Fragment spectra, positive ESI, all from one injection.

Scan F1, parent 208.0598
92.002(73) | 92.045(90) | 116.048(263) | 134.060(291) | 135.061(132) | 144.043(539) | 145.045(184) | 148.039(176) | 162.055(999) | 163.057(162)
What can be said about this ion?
Composition C10H10NO4+; not identified further. A better scan would help confirm this. Estimated probability 0.97. Eluted at 104 s.
Peaks: 162.055: C9H8NO2+ (loss of CH2O2); 148.039: C8H6NO2+ (loss of C2H4O2); 144.043: C9H6NO+ (loss of CH2O2 + H2O); 134.060: C8H8NO+ (loss of C2H2O3); 116.048: C8H6N+ (loss of C2H4O4)

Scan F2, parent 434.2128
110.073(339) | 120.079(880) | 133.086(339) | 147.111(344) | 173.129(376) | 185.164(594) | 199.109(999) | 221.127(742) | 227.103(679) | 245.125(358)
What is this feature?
Fragments with one fitting formula: 147.111 C6H15N2O2+. Eluted at 112 s.

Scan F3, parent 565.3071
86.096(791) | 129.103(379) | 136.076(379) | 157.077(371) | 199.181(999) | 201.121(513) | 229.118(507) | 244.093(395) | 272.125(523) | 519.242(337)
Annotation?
Fragments with one fitting formula: 86.096 C5H12N+. Possible markers: 86.096 (leucine or isoleucine immonium). Eluted at 115 s.

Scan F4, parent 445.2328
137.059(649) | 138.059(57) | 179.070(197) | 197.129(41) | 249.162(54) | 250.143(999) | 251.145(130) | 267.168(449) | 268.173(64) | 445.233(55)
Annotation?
[M+H]+ of C24H32N2O6; best candidate, uncertain: JBIR-94, COc1cc(CCC(=O)NCCCCNC(=O)CCc2ccc(O)c(OC)c2)ccc1O. Class: Phenols. Estimated probability 0.63. Eluted at 128 s.
Peaks: 445.233: precursor; 267.168: C14H23N2O3+; 250.143: C14H20NO3+; 249.162: C19H21+; 179.070: C10H11O3+; 137.059: C8H9O2+
Chance of each structure for C24H32N2O6 [M+H]+: JBIR-94, COc1cc(CCC(=O)NCCCCNC(=O)CCc2ccc(O)c(OC)c2)ccc1O, p=63%; none of these, p=37%

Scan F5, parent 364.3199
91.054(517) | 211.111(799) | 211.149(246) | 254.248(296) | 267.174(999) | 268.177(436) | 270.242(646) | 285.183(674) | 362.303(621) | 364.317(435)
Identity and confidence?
Ion formula probably C23H42NO2+. Much of the strong signal is not assigned to this ion. Eluted at 136 s.

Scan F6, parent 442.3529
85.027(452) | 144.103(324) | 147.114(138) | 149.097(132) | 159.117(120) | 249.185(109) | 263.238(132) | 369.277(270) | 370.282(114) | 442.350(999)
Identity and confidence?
Ion formula probably C25H48NO5+. A better scan would help confirm this. Eluted at 169 s.

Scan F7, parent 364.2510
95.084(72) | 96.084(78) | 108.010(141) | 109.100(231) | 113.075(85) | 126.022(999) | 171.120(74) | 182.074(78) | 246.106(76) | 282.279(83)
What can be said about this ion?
[M+H]+ of C18H37NO4S; a weak lead is Tau-C16:0, CCCCCCCCCCCCCCCC(=O)NCCS(=O)(=O)O or something close to it. Estimated probability 0.50. Eluted at 227 s.
Peaks: 171.120: C10H19S+; 126.022: C2H8NO3S+; 109.100: C8H13+; 108.010: C2H6NO2S+
Chance of each structure for C18H37NO4S [M+H]+: Tau-C16:0, CCCCCCCCCCCCCCCC(=O)NCCS(=O)(=O)O, p=50%; none of these, p=50%

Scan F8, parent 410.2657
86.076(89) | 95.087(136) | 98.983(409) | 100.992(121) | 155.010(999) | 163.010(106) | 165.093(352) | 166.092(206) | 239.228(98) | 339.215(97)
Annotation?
Ion formula probably C19H41NO6P+. Estimated probability 0.89. Eluted at 275 s.
Peaks: 155.010: C3H8O5P+; 98.983: H4O4P+
Chance of each structure for C19H37O6P [M+NH4]+: CPA(16:0/0:0), CCCCCCCCCCCCCCCC(=O)OCC1COP(=O)(O)O1, p=30%; none of these, p=70%

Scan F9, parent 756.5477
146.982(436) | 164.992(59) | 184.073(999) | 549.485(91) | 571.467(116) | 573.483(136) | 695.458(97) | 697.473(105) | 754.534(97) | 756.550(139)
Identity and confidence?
Likely formula C42H78NO8P ([M+H]+, ion C42H79NO8P+). Class: Glycerophospholipids. Estimated probability 0.87. Eluted at 335 s.
Peaks: 756.550: precursor; 697.473: C39H70O8P+ (loss of C3H9N); 573.483: C37H65O4+; 571.467: C37H63O4+; 549.485: C35H65O4+; 184.073: C5H15NO4P+

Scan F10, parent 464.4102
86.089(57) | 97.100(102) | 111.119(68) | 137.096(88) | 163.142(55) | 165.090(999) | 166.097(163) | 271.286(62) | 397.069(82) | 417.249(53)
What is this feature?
Ranked ion formulas (unconfirmed): C29H54NO3+ (50% of fragment height). Fragments with one fitting formula: 137.096 C9H13O+, 97.100 C7H13+. Eluted at 398 s.

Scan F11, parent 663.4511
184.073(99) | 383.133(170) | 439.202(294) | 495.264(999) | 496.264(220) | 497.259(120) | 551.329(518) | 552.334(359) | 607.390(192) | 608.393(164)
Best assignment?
Likely Tris(2,4-di-tert-butylphenyl)phosphate, CC(C)(C)c1ccc(OP(=O)(Oc2ccc(C(C)(C)C)cc2C(C)(C)C)Oc2ccc(C(C)(C)C)cc2C(C)(C)C)c(C(C)(C)C)c1 or a close isomer (C42H63O4P, [M+H]+). Class: Organic phosphoric acids and derivatives. Estimated probability 0.72. Eluted at 404 s.
Peaks: 608.393: C38H57O4P+•; 607.390: C38H56O4P+ (loss of C4H8); 552.334: C34H49O4P+•; 495.264: C30H40O4P+; 439.202: C26H32O4P+
Chance of each structure for C42H63O4P [M+H]+: Tris(2,4-di-tert-butylphenyl)phosphate, CC(C)(C)c1ccc(OP(=O)(Oc2ccc(C(C)(C)C)cc2C(C)(C)C)Oc2ccc(C(C)(C)C)cc2C(C)(C)C)c(C(C)(C)C)c1, p=40%; none of these, p=60%

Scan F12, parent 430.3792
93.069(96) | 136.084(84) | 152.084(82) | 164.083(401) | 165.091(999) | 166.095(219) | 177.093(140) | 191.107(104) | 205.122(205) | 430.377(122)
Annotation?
Fragments with one fitting formula: 165.091 C10H13O2+, 93.069 C7H9+. Eluted at 405 s.

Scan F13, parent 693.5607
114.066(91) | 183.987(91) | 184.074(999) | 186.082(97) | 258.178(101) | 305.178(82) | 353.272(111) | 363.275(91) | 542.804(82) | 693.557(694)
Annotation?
Ion formula probably C38H79NO7P+. What was isolated is the M+1 isotope of that ion. Eluted at 406 s.

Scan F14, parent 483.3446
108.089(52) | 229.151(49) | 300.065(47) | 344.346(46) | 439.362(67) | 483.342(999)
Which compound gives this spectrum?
Ion formula probably C29H48NaO4+. Another ion of the same compound would help confirm this. Eluted at 428 s.

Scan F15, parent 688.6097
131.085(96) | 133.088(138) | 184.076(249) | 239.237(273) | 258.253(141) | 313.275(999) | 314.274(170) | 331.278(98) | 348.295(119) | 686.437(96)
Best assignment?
Fragments with one fitting formula: 131.085 C10H11+. Eluted at 432 s.

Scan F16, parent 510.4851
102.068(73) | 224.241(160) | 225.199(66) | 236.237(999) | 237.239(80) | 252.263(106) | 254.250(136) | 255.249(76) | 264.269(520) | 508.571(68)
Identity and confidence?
Probably Cer 32:1;O2, C32H63NO3, as [M+H]+. A better scan would help confirm this. Estimated probability 0.85. Eluted at 478 s.
Peaks: 236.237: C16H30N+

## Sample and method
Species: Mus musculus
Instrument: impact
Study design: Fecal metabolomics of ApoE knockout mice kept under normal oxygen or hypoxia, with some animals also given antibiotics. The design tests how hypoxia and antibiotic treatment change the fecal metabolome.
Sample: material: feces; genotype: ApoE knockout
Data set: ApoE-Knockout Mice Hypoxia Antibiotics
